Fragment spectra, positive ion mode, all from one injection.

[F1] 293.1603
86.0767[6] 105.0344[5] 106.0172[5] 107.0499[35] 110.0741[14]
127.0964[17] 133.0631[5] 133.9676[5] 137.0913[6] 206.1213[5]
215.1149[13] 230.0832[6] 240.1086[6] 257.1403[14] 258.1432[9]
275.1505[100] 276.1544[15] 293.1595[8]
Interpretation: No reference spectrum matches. Tentative formulas, best first: C14H21N4O3+ (score 0.46, explains 43%). Retention time: 45 s.

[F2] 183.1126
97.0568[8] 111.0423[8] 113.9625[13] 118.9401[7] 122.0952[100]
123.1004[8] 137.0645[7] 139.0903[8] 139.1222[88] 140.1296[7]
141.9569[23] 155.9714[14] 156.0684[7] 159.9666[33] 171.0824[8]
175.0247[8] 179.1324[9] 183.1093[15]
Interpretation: Tentative composition C9H15N2O2+. This ion alone may not settle the call. Retention time: 58 s.
Peaks:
  122.0952: C8H12N+
  139.1222: C8H15N2+

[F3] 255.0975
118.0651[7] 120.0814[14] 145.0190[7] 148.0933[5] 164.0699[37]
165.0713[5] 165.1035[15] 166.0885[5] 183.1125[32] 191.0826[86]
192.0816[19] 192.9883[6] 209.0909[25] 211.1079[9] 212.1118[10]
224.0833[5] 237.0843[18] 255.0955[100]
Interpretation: Composition C11H15N2O5+; not identified further. Retention time: 62 s.

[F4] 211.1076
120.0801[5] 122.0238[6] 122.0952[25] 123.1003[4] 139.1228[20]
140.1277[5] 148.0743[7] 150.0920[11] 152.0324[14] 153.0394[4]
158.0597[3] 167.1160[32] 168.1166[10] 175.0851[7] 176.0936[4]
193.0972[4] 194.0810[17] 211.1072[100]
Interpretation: Ion C10H15N2O3+, likely [M+H]+ of C10H14N2O3; structure open. Retention time: 72 s.
Chance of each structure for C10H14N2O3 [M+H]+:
  NCCCCn1c(C=O)ccc1C(=O)O (in silico) (17%)
  something else (83%)
Peaks:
  120.0801: C8H10N+
  122.0238: C6H4NO2+
  122.0952: C8H12N+
  139.1228: C8H15N2+
  148.0743: C9H10NO+
  158.0597: C10H8NO+
  175.0851: C10H11N2O+
  176.0936: C10H12N2O+•
  193.0972: C10H13N2O2+
  194.0810: C10H12NO3+
  211.1072: C10H15N2O3+ (precursor)

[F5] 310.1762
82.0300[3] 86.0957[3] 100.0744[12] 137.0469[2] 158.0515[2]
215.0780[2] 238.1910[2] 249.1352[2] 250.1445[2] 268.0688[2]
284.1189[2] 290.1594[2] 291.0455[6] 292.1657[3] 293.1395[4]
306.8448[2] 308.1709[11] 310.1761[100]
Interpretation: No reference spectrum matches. Formula: undetermined. Losses from the precursor: H2O to 292.1657. Low-mass fragments fit 86.0957 C5H12N+. Retention time: 133 s.

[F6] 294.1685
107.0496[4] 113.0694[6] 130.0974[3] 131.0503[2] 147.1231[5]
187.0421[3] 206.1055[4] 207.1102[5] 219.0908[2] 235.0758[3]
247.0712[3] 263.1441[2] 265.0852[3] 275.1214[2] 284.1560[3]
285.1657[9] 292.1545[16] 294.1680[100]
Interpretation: Tentative composition C14H25NNaO4+. This ion alone may not settle the call. Retention time: 137 s.

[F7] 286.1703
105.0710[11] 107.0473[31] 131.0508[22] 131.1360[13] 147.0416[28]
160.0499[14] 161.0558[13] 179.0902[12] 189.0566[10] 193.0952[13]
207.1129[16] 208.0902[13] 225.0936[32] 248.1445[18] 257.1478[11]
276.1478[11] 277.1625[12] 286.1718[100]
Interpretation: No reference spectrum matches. Formula: undetermined. Retention time: 139 s.

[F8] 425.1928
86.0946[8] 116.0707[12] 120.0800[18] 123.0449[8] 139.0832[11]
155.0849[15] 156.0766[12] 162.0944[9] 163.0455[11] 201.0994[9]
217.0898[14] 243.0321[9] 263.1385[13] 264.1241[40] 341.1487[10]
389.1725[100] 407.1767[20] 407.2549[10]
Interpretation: Tentative composition C21H25N6O4+. Retention time: 140 s.
Peaks:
  116.0707: C5H10NO2+
  120.0800: C8H10N+
  155.0849: C12H11+
  156.0766: C6H10N3O2+
  263.1385: C14H19N2O3+
  264.1241: C15H14N5+
  389.1725: C21H21N6O2+

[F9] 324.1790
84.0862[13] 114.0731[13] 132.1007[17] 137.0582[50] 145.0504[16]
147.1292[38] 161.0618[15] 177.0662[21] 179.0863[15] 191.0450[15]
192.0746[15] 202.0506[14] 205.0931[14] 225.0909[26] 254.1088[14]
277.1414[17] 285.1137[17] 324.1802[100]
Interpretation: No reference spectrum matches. Formula: undetermined. Retention time: 141 s.

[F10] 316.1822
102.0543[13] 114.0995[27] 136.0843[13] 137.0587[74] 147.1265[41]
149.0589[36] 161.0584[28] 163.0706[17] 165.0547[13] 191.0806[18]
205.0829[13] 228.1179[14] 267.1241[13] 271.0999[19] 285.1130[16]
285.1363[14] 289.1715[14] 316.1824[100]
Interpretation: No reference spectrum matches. Formula: undetermined. Losses from the precursor: HCN to 289.1715. Low-mass fragments fit 102.0543 C4H8NO2+. Retention time: 143 s.

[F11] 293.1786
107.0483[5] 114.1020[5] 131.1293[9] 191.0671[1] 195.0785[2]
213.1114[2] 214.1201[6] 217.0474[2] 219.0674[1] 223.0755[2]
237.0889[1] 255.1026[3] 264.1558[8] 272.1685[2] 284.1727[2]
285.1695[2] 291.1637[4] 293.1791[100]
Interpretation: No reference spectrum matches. Formula: undetermined. Low-mass fragments fit 131.1293 C5H15N4+. Retention time: 143 s.

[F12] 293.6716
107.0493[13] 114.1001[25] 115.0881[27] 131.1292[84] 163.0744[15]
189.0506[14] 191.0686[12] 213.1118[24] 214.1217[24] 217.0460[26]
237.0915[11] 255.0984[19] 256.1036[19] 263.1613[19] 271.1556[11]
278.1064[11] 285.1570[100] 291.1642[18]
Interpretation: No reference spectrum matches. Formula: undetermined. Retention time: 150 s.

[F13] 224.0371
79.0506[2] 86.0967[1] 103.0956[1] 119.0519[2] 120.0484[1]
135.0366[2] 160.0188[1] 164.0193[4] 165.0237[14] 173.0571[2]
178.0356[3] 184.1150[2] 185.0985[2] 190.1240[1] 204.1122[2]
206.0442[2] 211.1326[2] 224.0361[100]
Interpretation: Tentative composition C10H10NO3S+. Retention time: 155 s.

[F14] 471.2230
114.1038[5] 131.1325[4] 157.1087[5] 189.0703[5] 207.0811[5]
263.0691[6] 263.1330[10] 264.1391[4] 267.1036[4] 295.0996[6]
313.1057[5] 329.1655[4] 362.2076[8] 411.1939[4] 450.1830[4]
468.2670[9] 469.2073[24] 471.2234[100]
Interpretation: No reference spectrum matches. Formula: undetermined. Retention time: 157 s.

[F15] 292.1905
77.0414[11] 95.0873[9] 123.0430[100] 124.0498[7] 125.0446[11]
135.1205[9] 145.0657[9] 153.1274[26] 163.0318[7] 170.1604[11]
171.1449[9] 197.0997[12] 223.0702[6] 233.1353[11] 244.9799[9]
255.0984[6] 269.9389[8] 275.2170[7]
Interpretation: Tentative composition C17H26NO3+. Retention time: 212 s.
Peaks:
  123.0430: C7H7O2+
  153.1274: C10H17O+
